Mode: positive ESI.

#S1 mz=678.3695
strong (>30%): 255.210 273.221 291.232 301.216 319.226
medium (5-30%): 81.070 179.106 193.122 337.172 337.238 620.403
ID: Likely formula C32H52O14 ([M+NH4]+, ion C32H56NO14+). Confidence 0.87. RT 309 s.
Peaks:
81.070: C6H9+
193.122: C12H17O2+
255.210: C19H27+
273.221: C19H29O+
291.232: C19H31O2+
301.216: C20H29O2+
319.226: C20H31O3+
337.238: C20H33O4+

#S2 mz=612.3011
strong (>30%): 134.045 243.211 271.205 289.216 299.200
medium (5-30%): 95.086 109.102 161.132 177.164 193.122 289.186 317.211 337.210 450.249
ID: Likely formula C30H45NO12 ([M+H]+, ion C30H46NO12+). Confidence 0.84. RT 337 s.
Peaks:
95.086: C7H11+
109.102: C8H13+
134.045: C4H8NO4+
161.132: C12H17+
177.164: C13H21+
193.122: C12H17O2+
243.211: C18H27+
271.205: C19H27O+
289.216: C19H29O2+
299.200: C20H27O2+
317.211: C20H29O3+
450.249: C24H36NO7+

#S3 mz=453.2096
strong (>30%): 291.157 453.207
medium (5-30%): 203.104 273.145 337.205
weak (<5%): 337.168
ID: Ion formula probably C21H34NaO9+. Confidence 0.64. RT 308 s.
Peaks:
203.104: C11H16NaO2+
273.145: C15H22NaO3+
291.157: C15H24NaO4+
453.207: C21H34NaO9+ precursor

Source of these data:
Sample origin: Siderasis fuscata
Instrument: Orbitrap Fusion
This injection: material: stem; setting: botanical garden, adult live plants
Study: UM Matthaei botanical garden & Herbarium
